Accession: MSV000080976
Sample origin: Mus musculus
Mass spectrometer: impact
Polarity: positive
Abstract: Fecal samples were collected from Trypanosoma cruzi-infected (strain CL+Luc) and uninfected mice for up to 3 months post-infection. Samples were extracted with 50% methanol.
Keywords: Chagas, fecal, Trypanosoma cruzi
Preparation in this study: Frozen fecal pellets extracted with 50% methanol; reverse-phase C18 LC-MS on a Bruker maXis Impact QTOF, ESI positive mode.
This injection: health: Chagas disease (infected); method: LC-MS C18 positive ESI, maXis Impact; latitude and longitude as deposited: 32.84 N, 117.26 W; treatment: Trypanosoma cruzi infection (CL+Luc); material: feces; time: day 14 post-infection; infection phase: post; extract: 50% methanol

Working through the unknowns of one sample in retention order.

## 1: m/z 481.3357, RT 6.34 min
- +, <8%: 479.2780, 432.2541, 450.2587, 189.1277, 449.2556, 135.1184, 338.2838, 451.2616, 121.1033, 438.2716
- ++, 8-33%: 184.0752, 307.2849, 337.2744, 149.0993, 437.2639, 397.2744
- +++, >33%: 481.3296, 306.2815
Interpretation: Low-mass fragments fit 135.1184 C10H15+, 121.1033 C9H13+.

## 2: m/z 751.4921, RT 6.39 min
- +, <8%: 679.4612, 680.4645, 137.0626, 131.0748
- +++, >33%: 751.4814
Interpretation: Ion formula probably C36H72NaO14+. Another ion of the same compound would help confirm this.

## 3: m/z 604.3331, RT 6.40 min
- +, <8%: 561.3477, 602.3301, 357.2747, 165.0926 [C10H13O2+], 601.3768, 601.8222, 355.2634, 192.0686, 356.2632
- ++, 8-33%: 414.2686, 215.0520
- +++, >33%: 604.3248 [C34H47NNaO7+ precursor], 214.0493, 413.2672
Interpretation: Ion formula probably C34H47NNaO7+.
Chance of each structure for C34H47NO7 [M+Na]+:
  CC(CCC(=O)O)C1CCC2C3C(O)CC4CC(OC(=O)CC5C(=O)Nc6ccccc65)CCC4(C)C3CC(O)C12C (in silico), p=23%
  something else, p=77%

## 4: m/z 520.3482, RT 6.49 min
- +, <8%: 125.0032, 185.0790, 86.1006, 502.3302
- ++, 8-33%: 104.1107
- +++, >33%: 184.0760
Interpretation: C26H51NO7P+; most likely C26H50NO7P as [M+H]+. No structure assigned. Likely class: Glycerophospholipids.

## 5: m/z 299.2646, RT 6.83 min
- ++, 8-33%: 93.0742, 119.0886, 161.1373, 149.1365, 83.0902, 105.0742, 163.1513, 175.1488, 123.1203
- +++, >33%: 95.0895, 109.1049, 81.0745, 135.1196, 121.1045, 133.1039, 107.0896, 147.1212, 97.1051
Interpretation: No confident match or formula.

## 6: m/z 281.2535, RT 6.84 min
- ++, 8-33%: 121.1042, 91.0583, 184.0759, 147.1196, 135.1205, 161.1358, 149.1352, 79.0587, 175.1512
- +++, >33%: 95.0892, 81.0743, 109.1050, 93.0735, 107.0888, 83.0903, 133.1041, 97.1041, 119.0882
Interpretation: No annotation.

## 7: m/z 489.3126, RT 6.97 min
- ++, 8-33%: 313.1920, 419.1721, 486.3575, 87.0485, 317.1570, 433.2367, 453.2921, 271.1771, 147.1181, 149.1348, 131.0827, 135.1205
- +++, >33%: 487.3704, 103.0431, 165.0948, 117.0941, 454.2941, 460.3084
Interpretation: Precursor loses 2 H2O to 453.2921. Low-mass fragments fit 149.1348 C11H17+, 147.1181 C11H15+.

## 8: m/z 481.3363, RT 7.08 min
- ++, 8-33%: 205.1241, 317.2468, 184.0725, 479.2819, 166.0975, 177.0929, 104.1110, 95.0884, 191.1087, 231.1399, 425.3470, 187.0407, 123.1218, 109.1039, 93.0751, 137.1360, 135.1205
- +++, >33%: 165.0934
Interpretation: No annotation.

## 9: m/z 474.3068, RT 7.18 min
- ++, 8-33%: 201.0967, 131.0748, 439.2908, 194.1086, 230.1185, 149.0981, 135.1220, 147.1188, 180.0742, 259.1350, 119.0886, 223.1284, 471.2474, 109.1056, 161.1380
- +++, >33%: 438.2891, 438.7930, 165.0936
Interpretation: Precursor loses 2 H2O to 438.2891. Low-mass fragments fit 147.1188 C11H15+.

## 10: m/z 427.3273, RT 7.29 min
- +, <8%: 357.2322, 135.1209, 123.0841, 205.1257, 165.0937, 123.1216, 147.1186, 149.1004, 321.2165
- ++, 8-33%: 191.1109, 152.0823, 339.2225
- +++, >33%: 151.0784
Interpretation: Ion formula probably C28H43O3+. Much of the strong signal is not assigned to this ion.

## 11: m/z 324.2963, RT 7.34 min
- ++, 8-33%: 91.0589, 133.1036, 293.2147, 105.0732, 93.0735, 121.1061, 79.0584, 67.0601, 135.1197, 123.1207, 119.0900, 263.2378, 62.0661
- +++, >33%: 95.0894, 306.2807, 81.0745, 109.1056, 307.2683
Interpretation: Precursor loses NH3 to 307.2683.

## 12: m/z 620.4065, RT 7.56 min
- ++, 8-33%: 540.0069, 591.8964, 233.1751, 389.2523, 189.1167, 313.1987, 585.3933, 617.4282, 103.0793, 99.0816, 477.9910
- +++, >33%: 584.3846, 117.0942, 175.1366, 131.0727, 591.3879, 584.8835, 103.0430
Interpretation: Precursor loses 2 H2O to 584.3846.

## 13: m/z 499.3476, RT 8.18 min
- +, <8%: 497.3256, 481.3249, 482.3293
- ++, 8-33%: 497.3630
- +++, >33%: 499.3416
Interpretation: C29H48NaO5+; most likely C29H48O5 as [M+Na]+. No structure assigned.

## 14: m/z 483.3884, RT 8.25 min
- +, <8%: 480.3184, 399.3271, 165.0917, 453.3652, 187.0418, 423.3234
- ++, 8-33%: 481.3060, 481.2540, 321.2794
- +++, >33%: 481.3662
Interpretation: Candidate ion formulas, none certain: C32H51O3+ (59% of fragment height).

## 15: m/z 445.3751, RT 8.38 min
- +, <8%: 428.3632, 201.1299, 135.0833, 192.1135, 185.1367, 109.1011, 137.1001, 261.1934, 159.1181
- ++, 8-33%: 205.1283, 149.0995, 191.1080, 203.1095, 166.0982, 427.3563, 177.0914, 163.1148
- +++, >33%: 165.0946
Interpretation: Candidate ion formulas, none certain: C26H53O3S+ (72% of fragment height).
